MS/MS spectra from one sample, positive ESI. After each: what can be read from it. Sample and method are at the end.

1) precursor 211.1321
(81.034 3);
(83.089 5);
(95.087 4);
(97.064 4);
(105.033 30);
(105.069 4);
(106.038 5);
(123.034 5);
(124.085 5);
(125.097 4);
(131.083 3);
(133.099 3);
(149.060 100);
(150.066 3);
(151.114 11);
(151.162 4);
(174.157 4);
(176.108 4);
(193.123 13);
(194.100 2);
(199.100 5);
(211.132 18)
Likely formula C12H18O3 ([M+H]+, ion C12H19O3+). A better scan would help confirm this. Confidence 0.79. Observed at 219 s.
Assigned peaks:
- 105.033 C7H5O+ loss of C5H14O2
- 149.060 C9H9O2+ loss of C3H10O
- 193.123 C12H17O2+ loss of H2O
- 211.132 precursor

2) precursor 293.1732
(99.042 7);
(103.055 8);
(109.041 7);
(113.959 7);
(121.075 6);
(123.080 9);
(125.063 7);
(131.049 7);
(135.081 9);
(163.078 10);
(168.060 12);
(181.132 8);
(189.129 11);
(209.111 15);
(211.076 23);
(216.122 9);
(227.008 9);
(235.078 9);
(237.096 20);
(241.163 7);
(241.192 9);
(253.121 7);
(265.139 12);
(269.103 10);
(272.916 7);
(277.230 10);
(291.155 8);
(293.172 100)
Fragments with one fitting formula: 135.081 C9H11O+, 121.075 C7H9N2+. Observed at 221 s.

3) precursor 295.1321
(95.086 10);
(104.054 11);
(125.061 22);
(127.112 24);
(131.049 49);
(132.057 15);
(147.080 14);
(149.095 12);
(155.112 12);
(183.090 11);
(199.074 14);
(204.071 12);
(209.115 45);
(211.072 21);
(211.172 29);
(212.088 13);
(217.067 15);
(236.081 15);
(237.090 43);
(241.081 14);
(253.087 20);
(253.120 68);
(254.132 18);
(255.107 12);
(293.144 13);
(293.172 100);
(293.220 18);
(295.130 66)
Fragments with one fitting formula: 127.112 C8H15O+. Observed at 222 s.

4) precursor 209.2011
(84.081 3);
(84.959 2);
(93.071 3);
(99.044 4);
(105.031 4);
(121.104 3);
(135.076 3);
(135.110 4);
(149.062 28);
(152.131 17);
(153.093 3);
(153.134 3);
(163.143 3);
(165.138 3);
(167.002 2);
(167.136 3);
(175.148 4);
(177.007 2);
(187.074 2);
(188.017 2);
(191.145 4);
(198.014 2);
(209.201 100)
Tentative composition C13H25N2+. A better scan would help confirm this. Observed at 223 s.

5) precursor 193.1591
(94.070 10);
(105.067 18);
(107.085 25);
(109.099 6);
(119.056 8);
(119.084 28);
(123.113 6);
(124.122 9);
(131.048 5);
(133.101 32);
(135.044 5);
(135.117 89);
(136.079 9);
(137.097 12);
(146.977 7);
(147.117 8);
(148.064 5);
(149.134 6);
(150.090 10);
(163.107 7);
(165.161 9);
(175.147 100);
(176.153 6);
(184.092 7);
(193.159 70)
Likely formula C13H20O ([M+H]+, ion C13H21O+). A better scan would help confirm this. Confidence 0.75. Observed at 224 s.
Assigned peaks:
- 107.085 C8H11+ loss of C5H10O
- 133.101 C10H13+ loss of C3H8O
- 135.117 C10H15+ loss of C3H6O
- 137.097 C9H13O+ loss of C4H8
- 147.117 C11H15+ loss of C2H6O
- 175.147 C13H19+ loss of H2O
- 193.159 precursor
Chance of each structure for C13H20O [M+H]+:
- 0.08 1-(3-methyl-6-prop-1-en-2-ylcyclohex-2-en-1-yl)propan-2-one, C=C(C)C1CCC(C)=CC1CC(C)=O
- 0.07 CC(=O)CCC1=C(C)C=CCC1(C)C
- 0.85 none of these

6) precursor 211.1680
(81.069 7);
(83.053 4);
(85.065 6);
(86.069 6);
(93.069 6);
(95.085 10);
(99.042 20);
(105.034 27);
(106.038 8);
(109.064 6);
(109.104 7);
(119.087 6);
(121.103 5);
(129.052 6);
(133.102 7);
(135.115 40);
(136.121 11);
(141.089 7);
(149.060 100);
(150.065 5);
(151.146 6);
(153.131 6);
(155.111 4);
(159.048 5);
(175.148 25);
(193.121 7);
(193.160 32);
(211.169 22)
Composition C13H23O2+; not identified further. A better scan would help confirm this. Much of the strong signal is not assigned to this ion. Observed at 225 s.

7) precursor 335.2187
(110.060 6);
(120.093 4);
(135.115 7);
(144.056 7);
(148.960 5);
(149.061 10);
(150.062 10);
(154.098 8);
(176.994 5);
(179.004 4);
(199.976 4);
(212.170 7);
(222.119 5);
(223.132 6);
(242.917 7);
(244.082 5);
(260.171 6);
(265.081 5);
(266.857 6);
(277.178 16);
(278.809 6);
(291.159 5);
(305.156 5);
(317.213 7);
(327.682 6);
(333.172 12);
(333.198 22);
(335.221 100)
Tentative composition C18H32NaO4+. Another ion of the same compound would help confirm this. Observed at 226 s.

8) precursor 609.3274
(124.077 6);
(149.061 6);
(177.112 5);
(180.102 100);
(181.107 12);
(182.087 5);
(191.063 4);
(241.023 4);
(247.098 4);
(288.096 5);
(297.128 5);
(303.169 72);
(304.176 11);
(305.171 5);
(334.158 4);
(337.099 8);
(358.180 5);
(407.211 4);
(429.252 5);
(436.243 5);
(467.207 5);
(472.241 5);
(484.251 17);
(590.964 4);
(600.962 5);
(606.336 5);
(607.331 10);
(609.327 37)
Likely formula C33H44N4O7 ([M+H]+, ion C33H45N4O7+). Class: Tetrapyrroles and derivatives. Confidence 0.89. Observed at 226 s.
Assigned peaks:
- 180.102 C10H14NO2+
- 288.096 C14H14N3O4+
- 297.128 C22H17O+
- 303.169 C17H23N2O3+
- 334.158 C25H20N+
- 358.180 C24H24NO2+
- 429.252 C28H33N2O2+ loss of C5H12N2O5
- 436.243 C22H34N3O6+ loss of C11H11NO
- 467.207 C27H31O7+ loss of C6H14N4
- 472.241 C25H34N3O6+ loss of C8H11NO
- 609.327 precursor
Chance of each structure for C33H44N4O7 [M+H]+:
- 0.12 CCC1=C(C)C(Cc2[nH]c(Cc3[nH]c(CC4NC(=O)C(C)=C4CCO)c(C)c3CCC(=O)O)c(CCC(=O)O)c2C)NC1=O
- 0.03 CCC1C(=O)NC(Cc2[nH]c(Cc3[nH]c(C=C4NC(=O)C(C)C4CC)c(C)c3CCC(=O)O)c(CCC(=O)O)c2C)C1=CO
- 0.85 none of these

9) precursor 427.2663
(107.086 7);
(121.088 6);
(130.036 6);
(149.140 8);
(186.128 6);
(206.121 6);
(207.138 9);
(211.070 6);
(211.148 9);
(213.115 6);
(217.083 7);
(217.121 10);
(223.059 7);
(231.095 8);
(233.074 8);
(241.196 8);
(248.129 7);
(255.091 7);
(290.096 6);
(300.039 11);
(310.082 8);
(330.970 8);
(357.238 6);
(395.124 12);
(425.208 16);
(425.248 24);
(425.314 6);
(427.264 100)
Fragments with one fitting formula: 149.140 C5H17N4O+, 107.086 C8H11+. Observed at 230 s.

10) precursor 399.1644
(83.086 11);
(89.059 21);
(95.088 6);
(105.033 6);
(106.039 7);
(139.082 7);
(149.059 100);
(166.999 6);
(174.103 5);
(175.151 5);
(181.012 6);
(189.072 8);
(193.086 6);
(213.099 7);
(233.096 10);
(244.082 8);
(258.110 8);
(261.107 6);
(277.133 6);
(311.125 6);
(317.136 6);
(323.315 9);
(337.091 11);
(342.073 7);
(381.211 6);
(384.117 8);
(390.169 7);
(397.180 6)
Tentative composition C19H27O9+. A better scan would help confirm this. Confidence 0.81. Observed at 230 s.
Assigned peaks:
- 83.086 C6H11+
- 89.059 C4H9O2+
- 105.033 C7H5O+
- 149.059 C9H9O2+
- 181.012 C8H5O5+
- 193.086 C11H13O3+
- 233.096 C17H13O+ loss of C2H14O8
- 337.091 C16H17O8+ loss of C3H10O

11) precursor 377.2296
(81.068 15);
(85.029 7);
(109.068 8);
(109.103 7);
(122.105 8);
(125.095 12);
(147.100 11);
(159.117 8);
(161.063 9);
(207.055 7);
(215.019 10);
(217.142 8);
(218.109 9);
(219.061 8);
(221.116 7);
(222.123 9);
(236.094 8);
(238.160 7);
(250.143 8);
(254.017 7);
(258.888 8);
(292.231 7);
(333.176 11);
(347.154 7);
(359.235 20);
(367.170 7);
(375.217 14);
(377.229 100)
Tentative composition C20H34NaO5+. The call may need more than this one scan. Observed at 230 s.

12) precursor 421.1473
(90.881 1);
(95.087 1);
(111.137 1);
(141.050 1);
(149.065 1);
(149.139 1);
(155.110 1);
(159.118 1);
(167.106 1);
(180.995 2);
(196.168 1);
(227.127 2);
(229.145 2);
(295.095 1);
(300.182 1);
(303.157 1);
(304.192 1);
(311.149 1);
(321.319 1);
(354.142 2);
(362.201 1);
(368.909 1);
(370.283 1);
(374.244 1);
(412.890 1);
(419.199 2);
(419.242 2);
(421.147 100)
Tentative composition C19H26NaO9+. Another ion of the same compound would help confirm this. Observed at 230 s.

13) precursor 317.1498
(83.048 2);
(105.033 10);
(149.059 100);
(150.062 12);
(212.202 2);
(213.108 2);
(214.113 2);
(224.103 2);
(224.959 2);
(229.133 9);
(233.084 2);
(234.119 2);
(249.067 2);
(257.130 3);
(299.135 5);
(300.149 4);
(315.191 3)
Tentative formulas, best first: C17H21N2O4+ 0.62. If right, neutral C17H20N2O4, [M+H]+. Under C17H21N2O4+: fragment formulas: 229.133 C14H17N2O+, 149.059 C9H9O2+, 105.033 C7H5O+. Observed at 231 s.

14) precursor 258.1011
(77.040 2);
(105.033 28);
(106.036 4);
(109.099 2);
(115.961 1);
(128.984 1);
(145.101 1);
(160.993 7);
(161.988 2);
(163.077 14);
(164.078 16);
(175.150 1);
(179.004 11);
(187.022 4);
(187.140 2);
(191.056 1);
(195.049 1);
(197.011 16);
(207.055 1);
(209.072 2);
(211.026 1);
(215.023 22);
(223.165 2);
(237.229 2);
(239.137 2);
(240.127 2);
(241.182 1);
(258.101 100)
Probably not a sample metabolite as such: calcium adduct ion, CaC10H20NO4+. Confidence 0.52. Observed at 233 s.

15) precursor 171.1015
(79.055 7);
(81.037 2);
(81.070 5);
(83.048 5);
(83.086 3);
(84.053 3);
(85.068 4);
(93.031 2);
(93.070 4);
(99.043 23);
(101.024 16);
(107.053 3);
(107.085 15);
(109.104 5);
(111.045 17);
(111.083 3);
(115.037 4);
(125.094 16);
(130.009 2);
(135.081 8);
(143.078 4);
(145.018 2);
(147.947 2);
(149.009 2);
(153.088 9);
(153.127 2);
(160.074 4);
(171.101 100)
Composition C9H15O3+; not identified further. A better scan would help confirm this. Observed at 235 s.

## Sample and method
Organism: Homo sapiens
Acquired on: maXis
Study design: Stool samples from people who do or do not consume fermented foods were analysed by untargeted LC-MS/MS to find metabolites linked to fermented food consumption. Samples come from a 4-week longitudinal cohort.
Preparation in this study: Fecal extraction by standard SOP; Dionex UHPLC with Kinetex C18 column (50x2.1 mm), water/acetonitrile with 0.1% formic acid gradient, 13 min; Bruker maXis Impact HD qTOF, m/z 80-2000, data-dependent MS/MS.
Material: feces
Data set: Danone fermentation study
